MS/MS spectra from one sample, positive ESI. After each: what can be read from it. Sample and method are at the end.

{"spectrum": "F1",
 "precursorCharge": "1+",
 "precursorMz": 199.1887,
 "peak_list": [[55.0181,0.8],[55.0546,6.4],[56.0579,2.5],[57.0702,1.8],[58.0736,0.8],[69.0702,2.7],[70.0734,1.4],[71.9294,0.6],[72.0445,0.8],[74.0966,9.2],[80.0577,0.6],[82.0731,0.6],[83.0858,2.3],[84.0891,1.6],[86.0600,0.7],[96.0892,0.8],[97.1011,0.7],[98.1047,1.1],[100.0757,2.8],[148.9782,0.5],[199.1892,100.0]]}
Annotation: By mass alone: 74.0966 C4H12N+. Retention time: 6.5 min. Energy setting: 57.

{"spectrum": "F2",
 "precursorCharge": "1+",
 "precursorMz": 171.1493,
 "peak_list": [[55.0546,30.9,"C4H7+"],[72.0446,100.0,"C3H6NO+"],[83.0857,18.8,"C6H11+"],[88.9080,5.7],[89.0711,64.4,"C3H9N2O+"],[147.9454,3.1],[171.1494,80.0,"C9H19N2O+ (precursor)"]]}
Annotation: [M+H]+ of C9H18N2O; best candidate, uncertain: 3-Cyclohexyl-1,1-dimethylurea, CN(C)C(=O)NC1CCCCC1. Retention time: 6.5 min. Energy setting: 57.
Chance of each structure for C9H18N2O [M+H]+: 0.59 3-Cyclohexyl-1,1-dimethylurea, CN(C)C(=O)NC1CCCCC1; 0.41 none of these

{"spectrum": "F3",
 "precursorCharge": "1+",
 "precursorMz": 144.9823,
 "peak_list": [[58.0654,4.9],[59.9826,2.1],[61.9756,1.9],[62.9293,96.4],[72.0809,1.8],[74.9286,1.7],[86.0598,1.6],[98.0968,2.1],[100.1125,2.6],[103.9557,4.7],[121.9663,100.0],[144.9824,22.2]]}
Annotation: Reads as inorganic or metal-containing ion. Retention time: 6.5 min. Energy setting: 57.

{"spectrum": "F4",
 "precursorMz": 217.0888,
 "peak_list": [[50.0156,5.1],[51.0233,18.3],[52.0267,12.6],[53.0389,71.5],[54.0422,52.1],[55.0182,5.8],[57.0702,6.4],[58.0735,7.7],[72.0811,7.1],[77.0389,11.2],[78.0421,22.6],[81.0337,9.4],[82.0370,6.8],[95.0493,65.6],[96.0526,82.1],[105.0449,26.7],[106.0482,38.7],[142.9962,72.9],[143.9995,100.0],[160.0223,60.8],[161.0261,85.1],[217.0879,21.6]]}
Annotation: Likely magnesium adduct ion: MgC4H16N3O4Na+. Retention time: 6.6 min. Energy setting: 57.

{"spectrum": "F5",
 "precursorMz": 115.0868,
 "peak_list": [[63.9738,1.8],[70.0653,100.0,"C4H8N+"],[97.0763,4.5,"C5H9N2+"],[115.0868,10.5,"C5H11N2O+ (precursor)"]]}
Annotation: Ion formula C5H11N2O+; adduct and structure open. Likely class: Carboxylic acids and derivatives. Retention time: 6.6 min. Energy setting: 57.
Chance of each structure: 0.30 Ornithine, NCCCC(N)C(=O)O as [M+H-H2O]+; 0.06 prolinamide, NC(=O)C1CCCN1 as [M+H]+; 0.03 3-aminopiperidin-2-one, NC1CCCNC1=O as [M+H]+; 0.61 none of these

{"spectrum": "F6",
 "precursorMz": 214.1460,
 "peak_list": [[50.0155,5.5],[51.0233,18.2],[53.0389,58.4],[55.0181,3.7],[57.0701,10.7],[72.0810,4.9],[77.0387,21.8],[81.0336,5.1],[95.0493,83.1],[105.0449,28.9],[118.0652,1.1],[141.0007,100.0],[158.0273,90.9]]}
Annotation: By mass alone: 57.0701 C4H9+, 53.0389 C4H5+, 51.0233 C4H3+. The spectrum may be mixed. Retention time: 6.6 min. Energy setting: 57.

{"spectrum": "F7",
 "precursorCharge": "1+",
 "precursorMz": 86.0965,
 "peak_list": [[53.0024,4.3],[54.0226,3.0],[56.0498,3.8,"C3H6N+"],[57.0576,14.4],[58.0655,4.3,"C3H8N+"],[69.0337,12.5],[69.0701,34.1,"C5H9+"],[70.0650,3.6,"C4H8N+"],[86.0965,100.0,"C5H12N+ (precursor)"]]}
Annotation: Ion C5H12N+, likely [M+H]+ of C5H11N; structure open. Retention time: 6.6 min. Energy setting: 57.
Chance of each structure for C5H11N [M+H]+: 0.07 pentan-2-imine, CCCC(C)=N; 0.07 Piperidine, C1CCNCC1; 0.86 none of these

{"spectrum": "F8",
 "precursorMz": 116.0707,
 "peak_list": [[70.0653,100.0,"C4H8N+"],[71.0686,1.2],[72.0809,4.9,"C4H10N+"],[116.0708,11.3,"C5H10NO2+ (precursor)"]]}
Annotation: Ion C5H10NO2+, likely [M+H]+ of C5H9NO2; structure open. Likely class: Carboxylic acids and derivatives. Retention time: 6.6 min. Energy setting: 57.
Chance of each structure for C5H9NO2 [M+H]+: 0.32 Proline, O=C(O)C1CCCN1; 0.68 none of these

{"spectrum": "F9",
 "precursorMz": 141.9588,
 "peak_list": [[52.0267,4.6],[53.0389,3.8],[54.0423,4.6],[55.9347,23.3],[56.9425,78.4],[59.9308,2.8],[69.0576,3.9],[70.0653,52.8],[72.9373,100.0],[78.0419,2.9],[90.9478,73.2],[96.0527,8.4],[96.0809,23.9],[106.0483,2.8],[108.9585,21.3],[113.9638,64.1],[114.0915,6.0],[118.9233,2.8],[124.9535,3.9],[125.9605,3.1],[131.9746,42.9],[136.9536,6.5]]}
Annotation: Reads as inorganic or metal-containing ion. Retention time: 6.6 min. Energy setting: 57.

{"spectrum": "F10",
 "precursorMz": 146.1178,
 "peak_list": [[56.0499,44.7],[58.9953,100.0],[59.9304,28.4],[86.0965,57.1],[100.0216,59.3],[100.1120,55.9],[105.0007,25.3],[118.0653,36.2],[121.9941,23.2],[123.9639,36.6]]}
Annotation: Ion formula C7H16NO2+; adduct and structure open. Much of the strong signal is not assigned to this ion. The spectrum may be mixed. Retention time: 6.6 min. Energy setting: 57.

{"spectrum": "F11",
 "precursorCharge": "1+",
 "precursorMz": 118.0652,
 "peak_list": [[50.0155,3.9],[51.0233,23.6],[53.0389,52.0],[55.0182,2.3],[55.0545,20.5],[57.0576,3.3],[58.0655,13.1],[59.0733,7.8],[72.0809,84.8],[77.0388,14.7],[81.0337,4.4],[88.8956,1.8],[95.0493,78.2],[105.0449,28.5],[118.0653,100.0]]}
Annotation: Ion formula C8H8N+; adduct and structure open. Retention time: 6.6 min. Energy setting: 57.

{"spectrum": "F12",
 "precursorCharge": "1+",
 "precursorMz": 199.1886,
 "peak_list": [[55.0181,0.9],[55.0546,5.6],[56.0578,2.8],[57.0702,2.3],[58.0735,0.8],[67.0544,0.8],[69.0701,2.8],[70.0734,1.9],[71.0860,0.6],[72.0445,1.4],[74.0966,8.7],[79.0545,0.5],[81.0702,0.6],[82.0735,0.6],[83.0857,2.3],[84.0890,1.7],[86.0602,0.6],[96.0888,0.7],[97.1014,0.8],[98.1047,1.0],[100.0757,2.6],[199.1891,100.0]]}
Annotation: By mass alone: 74.0966 C4H12N+. Retention time: 6.6 min. Energy setting: 57.

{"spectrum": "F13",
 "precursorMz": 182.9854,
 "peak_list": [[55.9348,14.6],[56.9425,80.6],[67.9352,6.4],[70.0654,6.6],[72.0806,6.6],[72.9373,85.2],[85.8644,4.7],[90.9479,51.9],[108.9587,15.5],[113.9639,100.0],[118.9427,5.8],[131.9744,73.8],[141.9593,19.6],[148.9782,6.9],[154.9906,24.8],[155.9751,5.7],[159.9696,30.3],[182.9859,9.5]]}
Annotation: Reads as inorganic or metal-containing ion. Retention time: 6.6 min. Energy setting: 57.

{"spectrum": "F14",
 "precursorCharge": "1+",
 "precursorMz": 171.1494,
 "peak_list": [[55.0545,35.2,"C4H7+"],[72.0445,100.0,"C3H6NO+"],[72.9256,3.0],[83.0858,18.8,"C6H11+"],[87.0411,2.6],[88.9082,3.3],[89.0710,65.5,"C3H9N2O+"],[89.9069,3.5],[119.0764,2.9],[147.9455,2.7],[152.1314,2.5],[154.8635,2.5],[159.8789,2.5],[165.9536,2.6],[171.1494,93.6,"C9H19N2O+ (precursor)"]]}
Annotation: [M+H]+ of C9H18N2O; best candidate, uncertain: 3-Cyclohexyl-1,1-dimethylurea, CN(C)C(=O)NC1CCCCC1. Retention time: 6.6 min. Energy setting: 57.
Chance of each structure for C9H18N2O [M+H]+: 0.59 3-Cyclohexyl-1,1-dimethylurea, CN(C)C(=O)NC1CCCCC1; 0.41 none of these

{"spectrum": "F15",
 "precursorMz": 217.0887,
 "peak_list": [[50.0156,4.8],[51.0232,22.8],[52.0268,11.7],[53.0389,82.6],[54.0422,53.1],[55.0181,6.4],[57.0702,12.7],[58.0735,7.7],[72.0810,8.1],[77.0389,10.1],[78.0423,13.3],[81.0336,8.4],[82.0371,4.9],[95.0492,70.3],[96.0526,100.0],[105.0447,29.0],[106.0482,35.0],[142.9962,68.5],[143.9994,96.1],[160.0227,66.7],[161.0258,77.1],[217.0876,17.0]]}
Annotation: Likely magnesium adduct ion: MgC4H16N3O4Na+. Retention time: 6.6 min. Energy setting: 57.

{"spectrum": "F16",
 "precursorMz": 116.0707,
 "peak_list": [[70.0653,100.0,"C4H8N+"],[71.0687,1.0],[72.0810,3.3],[116.0707,10.8,"C5H10NO2+ (precursor)"]]}
Annotation: Ion C5H10NO2+, likely [M+H]+ of C5H9NO2; structure open. Likely class: Carboxylic acids and derivatives. Retention time: 6.7 min. Energy setting: 57.
Chance of each structure for C5H9NO2 [M+H]+: 0.32 Proline, O=C(O)C1CCCN1; 0.03 Allylglycine, C=CCC(N)C(=O)O; 0.65 none of these

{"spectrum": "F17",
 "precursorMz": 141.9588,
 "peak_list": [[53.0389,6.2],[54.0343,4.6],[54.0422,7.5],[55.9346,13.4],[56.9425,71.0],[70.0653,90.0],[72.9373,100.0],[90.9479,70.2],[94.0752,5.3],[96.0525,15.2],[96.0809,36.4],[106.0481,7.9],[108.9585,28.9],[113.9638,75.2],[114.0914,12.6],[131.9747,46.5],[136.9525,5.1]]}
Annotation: Reads as inorganic or metal-containing ion. The spectrum may be mixed. Retention time: 6.7 min. Energy setting: 57.

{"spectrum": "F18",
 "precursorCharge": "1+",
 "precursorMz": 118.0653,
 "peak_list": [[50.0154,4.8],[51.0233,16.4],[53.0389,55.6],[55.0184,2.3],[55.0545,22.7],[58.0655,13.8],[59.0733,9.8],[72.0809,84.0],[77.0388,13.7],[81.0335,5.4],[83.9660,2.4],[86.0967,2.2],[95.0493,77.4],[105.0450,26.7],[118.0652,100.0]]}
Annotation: Ion formula C8H8N+; adduct and structure open. Retention time: 6.7 min. Energy setting: 57.

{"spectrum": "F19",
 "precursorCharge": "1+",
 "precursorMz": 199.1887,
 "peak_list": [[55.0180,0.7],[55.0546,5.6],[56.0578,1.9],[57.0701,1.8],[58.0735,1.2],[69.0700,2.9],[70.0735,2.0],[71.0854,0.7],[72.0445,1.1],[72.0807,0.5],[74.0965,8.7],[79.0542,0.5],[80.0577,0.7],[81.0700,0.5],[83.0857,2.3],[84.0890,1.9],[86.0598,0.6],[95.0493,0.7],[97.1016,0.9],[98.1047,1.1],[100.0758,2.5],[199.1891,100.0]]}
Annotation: By mass alone: 74.0965 C4H12N+. Retention time: 6.7 min. Energy setting: 57.

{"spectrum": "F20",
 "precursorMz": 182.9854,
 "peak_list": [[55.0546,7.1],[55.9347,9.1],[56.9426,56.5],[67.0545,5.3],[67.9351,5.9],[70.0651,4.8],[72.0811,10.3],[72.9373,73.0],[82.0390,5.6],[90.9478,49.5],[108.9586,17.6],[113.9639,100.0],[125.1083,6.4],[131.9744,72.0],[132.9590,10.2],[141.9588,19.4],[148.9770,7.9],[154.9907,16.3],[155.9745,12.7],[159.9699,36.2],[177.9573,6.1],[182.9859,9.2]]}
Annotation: Reads as inorganic or metal-containing ion. Retention time: 6.7 min. Energy setting: 57.

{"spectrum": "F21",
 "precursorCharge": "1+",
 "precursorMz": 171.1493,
 "peak_list": [[55.0545,29.7,"C4H7+"],[72.0445,100.0,"C3H6NO+"],[83.0857,17.1,"C6H11+"],[89.0711,56.1,"C3H9N2O+"],[171.1494,65.9,"C9H19N2O+ (precursor)"]]}
Annotation: Ion C9H19N2O+, likely [M+H]+ of C9H18N2O; structure open. Retention time: 6.7 min. Energy setting: 57.
Chance of each structure for C9H18N2O [M+H]+: 0.28 3-Cyclohexyl-1,1-dimethylurea, CN(C)C(=O)NC1CCCCC1; 0.72 none of these

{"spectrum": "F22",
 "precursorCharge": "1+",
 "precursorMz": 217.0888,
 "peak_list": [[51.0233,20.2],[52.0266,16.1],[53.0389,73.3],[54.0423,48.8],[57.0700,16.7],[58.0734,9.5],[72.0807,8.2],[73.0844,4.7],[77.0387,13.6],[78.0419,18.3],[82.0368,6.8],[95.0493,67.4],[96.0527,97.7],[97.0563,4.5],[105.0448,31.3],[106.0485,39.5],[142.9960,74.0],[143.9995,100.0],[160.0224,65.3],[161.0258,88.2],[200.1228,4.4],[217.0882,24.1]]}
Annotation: Likely magnesium adduct ion: MgC4H16N3O4Na+. Retention time: 6.7 min. Energy setting: 57.

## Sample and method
Study organism: Eggerthella lenta
Mass spectrometer: Thermo Q Exactive HF hybrid Orbitrap
Sample metadata: arg group: HR; sample: HR_2243_TP3i_3; strain: 2243
Dataset: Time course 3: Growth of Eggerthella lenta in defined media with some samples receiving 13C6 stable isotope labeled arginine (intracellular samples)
